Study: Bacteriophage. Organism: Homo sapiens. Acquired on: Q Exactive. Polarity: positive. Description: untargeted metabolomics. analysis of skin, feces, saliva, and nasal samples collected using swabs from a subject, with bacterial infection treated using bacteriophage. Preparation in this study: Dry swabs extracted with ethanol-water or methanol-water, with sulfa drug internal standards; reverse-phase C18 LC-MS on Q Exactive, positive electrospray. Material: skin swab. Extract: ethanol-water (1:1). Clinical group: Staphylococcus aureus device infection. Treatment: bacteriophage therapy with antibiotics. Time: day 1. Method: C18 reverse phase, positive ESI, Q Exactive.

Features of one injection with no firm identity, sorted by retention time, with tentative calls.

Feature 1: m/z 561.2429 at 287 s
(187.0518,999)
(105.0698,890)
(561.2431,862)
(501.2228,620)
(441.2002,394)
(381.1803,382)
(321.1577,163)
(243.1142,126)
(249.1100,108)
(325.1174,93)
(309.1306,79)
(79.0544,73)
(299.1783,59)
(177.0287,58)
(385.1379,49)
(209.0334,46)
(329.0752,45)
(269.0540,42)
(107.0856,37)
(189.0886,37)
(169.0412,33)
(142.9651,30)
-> Losses from the precursor: C2H4O2 to 501.2228, C6H12O6 to 381.1803. By mass alone: 105.0698 C8H9+, 79.0544 C6H7+.

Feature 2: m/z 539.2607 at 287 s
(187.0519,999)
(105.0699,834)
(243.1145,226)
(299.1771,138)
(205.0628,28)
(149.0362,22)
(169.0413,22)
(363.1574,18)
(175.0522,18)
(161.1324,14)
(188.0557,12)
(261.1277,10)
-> Tentative formulas, best first: C24H44O11P+, score 0.35; C29H40NaO8+, score 0.31. By mass alone: 105.0699 C8H9+.

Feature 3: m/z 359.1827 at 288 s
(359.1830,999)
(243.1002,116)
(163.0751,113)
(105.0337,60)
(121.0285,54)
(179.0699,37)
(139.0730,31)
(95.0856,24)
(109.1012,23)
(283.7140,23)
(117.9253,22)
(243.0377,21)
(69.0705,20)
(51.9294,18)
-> Ion formula probably C19H28NaO5+. A better scan would help confirm this. (p = 0.69).
Assigned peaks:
m/z 69.0705 C5H9+
m/z 95.0856 C7H11+
m/z 105.0337 C7H5O+
m/z 109.1012 C8H13+
m/z 121.0285 C7H5O2+
m/z 139.0730 C6H12NaO2+
m/z 163.0751 C10H11O2+
m/z 179.0699 C10H11O3+
m/z 243.1002 C13H16NaO3+
m/z 359.1830 C19H28NaO5+ precursor

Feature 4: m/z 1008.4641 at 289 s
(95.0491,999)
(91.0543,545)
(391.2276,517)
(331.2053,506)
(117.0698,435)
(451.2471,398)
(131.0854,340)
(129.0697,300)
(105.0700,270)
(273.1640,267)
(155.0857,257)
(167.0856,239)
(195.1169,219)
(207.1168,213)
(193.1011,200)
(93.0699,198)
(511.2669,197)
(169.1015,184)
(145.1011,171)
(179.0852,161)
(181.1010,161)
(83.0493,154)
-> By mass alone: 169.1015 C13H13+, 155.0857 C12H11+, 145.1011 C11H13+, 131.0854 C10H11+, 129.0697 C10H9+, 117.0698 C9H9+, 105.0700 C8H9+, 95.0491 C6H7O+, 93.0699 C7H9+, 91.0543 C7H7+, 83.0493 C5H7O+. Possible markers: 91.0543 (benzyl or tropylium).

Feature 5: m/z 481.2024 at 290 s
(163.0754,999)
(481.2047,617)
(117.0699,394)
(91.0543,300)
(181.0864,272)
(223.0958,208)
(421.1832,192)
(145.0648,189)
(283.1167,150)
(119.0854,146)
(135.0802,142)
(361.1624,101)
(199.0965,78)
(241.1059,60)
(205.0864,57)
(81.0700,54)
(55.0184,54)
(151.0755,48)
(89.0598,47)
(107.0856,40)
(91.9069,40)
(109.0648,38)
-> By mass alone: 135.0802 C9H11O+, 119.0854 C9H11+, 117.0699 C9H9+, 91.0543 C7H7+, 81.0700 C6H9+. Possible markers: 91.0543 (benzyl or tropylium).

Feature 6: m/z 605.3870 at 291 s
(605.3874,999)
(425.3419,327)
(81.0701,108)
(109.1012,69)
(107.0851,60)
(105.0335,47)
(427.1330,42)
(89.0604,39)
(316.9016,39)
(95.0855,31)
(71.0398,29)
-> Tentative formulas, best first: C38H54ClN2O2+, score 0.42. By mass alone: 109.1012 C8H13+, 107.0851 C8H11+, 95.0855 C7H11+, 81.0701 C6H9+.

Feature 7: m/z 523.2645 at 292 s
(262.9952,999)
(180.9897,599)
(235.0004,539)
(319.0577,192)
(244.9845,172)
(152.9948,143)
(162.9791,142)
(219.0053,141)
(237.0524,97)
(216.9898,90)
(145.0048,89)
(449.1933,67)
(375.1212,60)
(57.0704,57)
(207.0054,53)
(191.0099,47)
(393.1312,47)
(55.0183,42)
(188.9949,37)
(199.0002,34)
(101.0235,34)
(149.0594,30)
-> Ion formula probably C24H44O10P+. (p = 0.57).
Ranked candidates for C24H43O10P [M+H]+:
CCCCOC(=O)CC(C(=O)OCCCC)P(=O)(O)C(CC(=O)OCCCC)C(=O)OCCCC (in silico) 0.22
none of these 0.78
Assigned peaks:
m/z 55.0183 C3H3O+
m/z 57.0704 C4H9+
m/z 145.0048 C5H6O3P+
m/z 152.9948 C3H6O5P+
m/z 162.9791 C4H4O5P+
m/z 180.9897 C4H6O6P+
m/z 191.0099 C6H8O5P+
m/z 207.0054 C6H8O6P+
m/z 216.9898 C7H6O6P+
m/z 219.0053 C7H8O6P+
m/z 235.0004 C7H8O7P+
m/z 237.0524 C8H14O6P+
m/z 244.9845 C8H6O7P+
m/z 262.9952 C8H8O8P+
m/z 393.1312 C16H26O9P+
m/z 449.1933 C20H34O9P+ (loss of C4H10O)

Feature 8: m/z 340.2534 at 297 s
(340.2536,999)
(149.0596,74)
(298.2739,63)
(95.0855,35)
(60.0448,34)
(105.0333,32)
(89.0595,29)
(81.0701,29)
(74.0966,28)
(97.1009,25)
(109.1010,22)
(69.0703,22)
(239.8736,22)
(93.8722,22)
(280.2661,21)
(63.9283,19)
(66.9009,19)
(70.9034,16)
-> By mass alone: 109.1010 C8H13+, 97.1009 C7H13+, 95.0855 C7H11+, 89.0595 C4H9O2+, 81.0701 C6H9+, 74.0966 C4H12N+, 69.0703 C5H9+, 60.0448 C2H6NO+. Possible markers: 89.0595 (polyethylene glycol unit).

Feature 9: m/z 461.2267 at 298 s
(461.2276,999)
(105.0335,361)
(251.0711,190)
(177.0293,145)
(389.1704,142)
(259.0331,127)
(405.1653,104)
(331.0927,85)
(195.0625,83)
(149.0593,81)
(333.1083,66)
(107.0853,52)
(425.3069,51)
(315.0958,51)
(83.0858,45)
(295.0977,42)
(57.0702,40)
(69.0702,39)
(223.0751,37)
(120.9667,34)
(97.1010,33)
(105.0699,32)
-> Ion formula probably C20H39NaO8P+. This ion alone may not settle the call. (p = 0.55).
Assigned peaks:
m/z 57.0702 C4H9+
m/z 69.0702 C5H9+
m/z 83.0858 C6H11+
m/z 97.1010 C7H13+
m/z 105.0335 C7H5O+
m/z 105.0699 C8H9+
m/z 107.0853 C8H11+
m/z 149.0593 C9H9O2+
m/z 177.0293 C4H11NaO4P+
m/z 195.0625 C8H12NaO4+
m/z 331.0927 C12H21NaO7P+
m/z 333.1083 C12H23NaO7P+
m/z 389.1704 C16H31NaO7P+ (loss of C4H8O)
m/z 405.1653 C16H31NaO8P+ (loss of C4H8)
m/z 461.2276 C20H39NaO8P+ precursor

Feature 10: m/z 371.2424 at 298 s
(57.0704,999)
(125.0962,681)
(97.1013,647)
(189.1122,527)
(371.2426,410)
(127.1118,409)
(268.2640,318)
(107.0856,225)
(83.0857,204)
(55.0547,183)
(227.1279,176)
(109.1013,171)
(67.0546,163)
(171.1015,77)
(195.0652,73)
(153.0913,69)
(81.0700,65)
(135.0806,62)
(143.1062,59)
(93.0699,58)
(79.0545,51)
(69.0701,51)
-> Ion formula probably C20H35O6+. (p = 0.88).
Assigned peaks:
m/z 55.0547 C4H7+
m/z 57.0704 C4H9+
m/z 67.0546 C5H7+
m/z 69.0701 C5H9+
m/z 79.0545 C6H7+
m/z 81.0700 C6H9+
m/z 83.0857 C6H11+
m/z 93.0699 C7H9+
m/z 97.1013 C7H13+
m/z 107.0856 C8H11+
m/z 109.1013 C8H13+
m/z 125.0962 C8H13O+
m/z 127.1118 C8H15O+
m/z 135.0806 C9H11O+
m/z 143.1062 C8H15O2+
m/z 153.0913 C9H13O2+
m/z 171.1015 C9H15O3+
m/z 189.1122 C9H17O4+
m/z 195.0652 C10H11O4+
m/z 227.1279 C12H19O4+
m/z 371.2426 C20H35O6+ precursor

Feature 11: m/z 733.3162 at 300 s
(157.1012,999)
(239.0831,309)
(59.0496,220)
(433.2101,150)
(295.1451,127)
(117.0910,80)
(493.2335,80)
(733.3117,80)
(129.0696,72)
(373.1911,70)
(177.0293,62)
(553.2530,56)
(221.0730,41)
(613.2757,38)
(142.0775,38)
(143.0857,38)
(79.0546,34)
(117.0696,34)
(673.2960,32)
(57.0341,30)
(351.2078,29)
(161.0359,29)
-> By mass alone: 157.1012 C12H13+, 129.0696 C10H9+, 117.0910 C6H13O2+, 59.0496 C3H7O+.

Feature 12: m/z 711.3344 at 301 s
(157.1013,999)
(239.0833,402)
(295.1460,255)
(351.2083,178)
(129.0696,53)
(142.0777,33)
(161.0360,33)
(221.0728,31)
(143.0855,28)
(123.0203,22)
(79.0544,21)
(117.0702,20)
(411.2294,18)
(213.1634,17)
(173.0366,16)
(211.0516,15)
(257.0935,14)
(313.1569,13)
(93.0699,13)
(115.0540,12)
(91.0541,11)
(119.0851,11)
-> Tentative formulas, best first: C32H56O15P+, score 0.25; C37H52NaO12+, score 0.16. By mass alone: 157.1013 C12H13+, 129.0696 C10H9+.

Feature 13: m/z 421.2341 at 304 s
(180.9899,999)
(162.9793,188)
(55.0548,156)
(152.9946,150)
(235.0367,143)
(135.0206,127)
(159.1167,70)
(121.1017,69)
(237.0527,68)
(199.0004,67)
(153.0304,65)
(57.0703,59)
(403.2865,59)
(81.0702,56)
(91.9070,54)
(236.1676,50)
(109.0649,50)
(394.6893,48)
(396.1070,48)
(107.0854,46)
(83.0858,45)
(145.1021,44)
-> Ion formula probably C20H38O7P+. This ion alone may not settle the call. (p = 0.60).
Assigned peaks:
m/z 55.0548 C4H7+
m/z 57.0703 C4H9+
m/z 81.0702 C6H9+
m/z 83.0858 C6H11+
m/z 107.0854 C8H11+
m/z 109.0649 C7H9O+
m/z 121.1017 C9H13+
m/z 135.0206 C4H8O3P+
m/z 145.1021 C11H13+
m/z 152.9946 C3H6O5P+
m/z 153.0304 C4H10O4P+
m/z 159.1167 C12H15+
m/z 162.9793 C4H4O5P+
m/z 180.9899 C4H6O6P+
m/z 199.0004 C4H8O7P+
m/z 235.0367 C8H12O6P+
m/z 237.0527 C8H14O6P+

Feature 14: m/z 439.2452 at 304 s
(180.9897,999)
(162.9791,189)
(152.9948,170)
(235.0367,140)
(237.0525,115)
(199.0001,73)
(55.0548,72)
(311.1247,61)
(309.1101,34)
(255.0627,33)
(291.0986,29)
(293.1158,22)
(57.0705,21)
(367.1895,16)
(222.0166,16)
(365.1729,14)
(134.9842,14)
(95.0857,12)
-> Likely formula C20H39O8P ([M+H]+, ion C20H40O8P+). (p = 0.79).
Ranked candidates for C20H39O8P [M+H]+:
CCCCOC(=O)C(CC(=O)OCCCCO)P(=O)(OCCCC)OCCCC (in silico) 0.12
CCCCOC(=O)C(CC(=O)OCC(O)CC)P(=O)(OCCCC)OCCCC (in silico) 0.03
none of these 0.85
Assigned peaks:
m/z 55.0548 C4H7+
m/z 152.9948 C3H6O5P+
m/z 162.9791 C4H4O5P+
m/z 180.9897 C4H6O6P+
m/z 199.0001 C4H8O7P+
m/z 235.0367 C8H12O6P+
m/z 237.0525 C8H14O6P+
m/z 311.1247 C12H24O7P+

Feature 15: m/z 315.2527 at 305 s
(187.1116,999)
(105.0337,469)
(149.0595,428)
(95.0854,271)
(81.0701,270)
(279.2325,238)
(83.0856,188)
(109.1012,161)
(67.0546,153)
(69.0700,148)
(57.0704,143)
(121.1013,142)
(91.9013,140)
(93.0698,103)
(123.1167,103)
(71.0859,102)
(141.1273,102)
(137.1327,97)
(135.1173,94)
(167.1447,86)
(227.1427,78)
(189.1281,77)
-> Composition C18H35O4+; not identified further. (p = 0.96).
Assigned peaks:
m/z 57.0704 C4H9+
m/z 67.0546 C5H7+
m/z 69.0700 C5H9+
m/z 71.0859 C5H11+
m/z 81.0701 C6H9+
m/z 83.0856 C6H11+
m/z 93.0698 C7H9+
m/z 95.0854 C7H11+
m/z 105.0337 C7H5O+
m/z 109.1012 C8H13+
m/z 121.1013 C9H13+
m/z 123.1167 C9H15+
m/z 135.1173 C10H15+
m/z 137.1327 C10H17+
m/z 141.1273 C9H17O+
m/z 279.2325 C18H31O2+ (loss of 2 H2O)

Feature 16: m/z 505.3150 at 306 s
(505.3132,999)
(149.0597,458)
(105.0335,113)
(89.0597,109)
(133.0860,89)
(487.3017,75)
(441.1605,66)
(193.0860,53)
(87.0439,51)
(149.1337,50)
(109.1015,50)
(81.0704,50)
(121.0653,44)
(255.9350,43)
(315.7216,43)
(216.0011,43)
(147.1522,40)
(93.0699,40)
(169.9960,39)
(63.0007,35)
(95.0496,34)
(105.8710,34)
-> Ion formula probably C27H46NaO7+. This ion alone may not settle the call. (p = 0.73).
Assigned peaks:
m/z 81.0704 C6H9+
m/z 87.0439 C4H7O2+
m/z 93.0699 C7H9+
m/z 95.0496 C6H7O+
m/z 105.0335 C7H5O+
m/z 109.1015 C8H13+
m/z 121.0653 C8H9O+
m/z 149.0597 C9H9O2+
m/z 193.0860 C11H13O3+
m/z 487.3017 C27H44NaO6+ (loss of H2O)
m/z 505.3132 C27H46NaO7+ precursor

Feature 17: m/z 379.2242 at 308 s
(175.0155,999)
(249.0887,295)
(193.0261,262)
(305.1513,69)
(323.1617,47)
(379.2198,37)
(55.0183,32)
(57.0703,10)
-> Tentative formulas, best first: C18H36O6P+, score 0.70; C23H32NaO3+, score 0.13. Top candidate: [M+H]+ of C18H35O6P. If C18H36O6P+: main product ions: 323.1617 C14H28O6P+, 305.1513 C14H26O5P+, 249.0887 C10H18O5P+, 193.0261 C6H10O5P+, 175.0155 C6H8O4P+.

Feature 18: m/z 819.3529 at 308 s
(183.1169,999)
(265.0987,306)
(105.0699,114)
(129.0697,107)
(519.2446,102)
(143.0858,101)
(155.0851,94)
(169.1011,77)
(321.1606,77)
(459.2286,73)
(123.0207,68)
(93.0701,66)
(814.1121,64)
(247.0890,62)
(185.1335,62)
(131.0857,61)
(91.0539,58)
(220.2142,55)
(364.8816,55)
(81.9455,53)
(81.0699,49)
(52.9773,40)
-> By mass alone: 169.1011 C13H13+, 155.0851 C12H11+, 143.0858 C11H11+, 131.0857 C10H11+, 129.0697 C10H9+, 105.0699 C8H9+, 93.0701 C7H9+, 91.0539 C7H7+.

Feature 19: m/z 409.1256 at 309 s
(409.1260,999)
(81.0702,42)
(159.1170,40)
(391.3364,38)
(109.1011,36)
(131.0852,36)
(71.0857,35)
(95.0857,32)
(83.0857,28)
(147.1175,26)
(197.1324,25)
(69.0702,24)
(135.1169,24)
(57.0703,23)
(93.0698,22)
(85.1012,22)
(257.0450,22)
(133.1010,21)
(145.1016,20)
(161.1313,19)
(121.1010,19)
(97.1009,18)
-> Ion formula probably C21H22NaO7+. (p = 0.53).
Assigned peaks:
m/z 57.0703 C4H9+
m/z 69.0702 C5H9+
m/z 71.0857 C5H11+
m/z 81.0702 C6H9+
m/z 83.0857 C6H11+
m/z 85.1012 C6H13+
m/z 93.0698 C7H9+
m/z 95.0857 C7H11+
m/z 97.1009 C7H13+
m/z 109.1011 C8H13+
m/z 121.1010 C9H13+
m/z 131.0852 C10H11+
m/z 133.1010 C10H13+
m/z 135.1169 C10H15+
m/z 145.1016 C11H13+
m/z 147.1175 C11H15+
m/z 159.1170 C12H15+
m/z 197.1324 C15H17+
m/z 257.0450 C14H9O5+
m/z 409.1260 C21H22NaO7+ precursor

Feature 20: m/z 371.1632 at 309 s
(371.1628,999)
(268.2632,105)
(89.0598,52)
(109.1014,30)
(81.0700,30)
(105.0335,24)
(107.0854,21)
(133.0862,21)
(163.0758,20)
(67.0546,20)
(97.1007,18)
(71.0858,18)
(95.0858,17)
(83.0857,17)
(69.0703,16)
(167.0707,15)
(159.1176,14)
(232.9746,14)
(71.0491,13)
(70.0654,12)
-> By mass alone: 167.0707 C9H11O3+, 133.0862 C6H13O3+, 109.1014 C8H13+, 107.0854 C8H11+, 97.1007 C7H13+, 95.0858 C7H11+, 89.0598 C4H9O2+, 83.0857 C6H11+, 81.0700 C6H9+, 71.0858 C5H11+, 71.0491 C4H7O+, 70.0654 C4H8N+, 69.0703 C5H9+, 67.0546 C5H7+. Possible markers: 133.0862 (polyethylene glycol unit), 89.0598 (polyethylene glycol unit).

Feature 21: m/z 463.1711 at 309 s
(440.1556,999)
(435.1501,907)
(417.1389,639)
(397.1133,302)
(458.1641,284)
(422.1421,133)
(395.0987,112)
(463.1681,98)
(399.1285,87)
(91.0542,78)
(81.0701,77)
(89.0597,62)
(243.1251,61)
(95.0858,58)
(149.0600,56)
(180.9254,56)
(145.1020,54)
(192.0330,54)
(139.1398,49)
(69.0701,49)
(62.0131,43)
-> By mass alone: 95.0858 C7H11+, 91.0542 C7H7+, 89.0597 C4H9O2+, 81.0701 C6H9+.

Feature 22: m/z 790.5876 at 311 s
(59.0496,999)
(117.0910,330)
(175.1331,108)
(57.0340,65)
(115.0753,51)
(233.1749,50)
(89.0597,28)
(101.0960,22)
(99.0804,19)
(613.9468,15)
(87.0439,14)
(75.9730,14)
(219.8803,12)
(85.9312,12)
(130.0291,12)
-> Likely CC(O)COC(C)COC(C)COC(C)COC(C)COC(C)COC(C)COC(C)COC(C)COC(C)COC(C)COC(C)COC(C)CO (C39H80O14, [M+NH4]+). (p = 0.77).
Ranked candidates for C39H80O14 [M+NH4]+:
CC(O)COC(C)COC(C)COC(C)COC(C)COC(C)COC(C)COC(C)COC(C)COC(C)COC(C)COC(C)COC(C)CO 0.77
none of these 0.23
Assigned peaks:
m/z 57.0340 C3H5O+
m/z 59.0496 C3H7O+
m/z 115.0753 C6H11O2+
m/z 117.0910 C6H13O2+
m/z 175.1331 C9H19O3+
m/z 233.1749 C12H25O4+
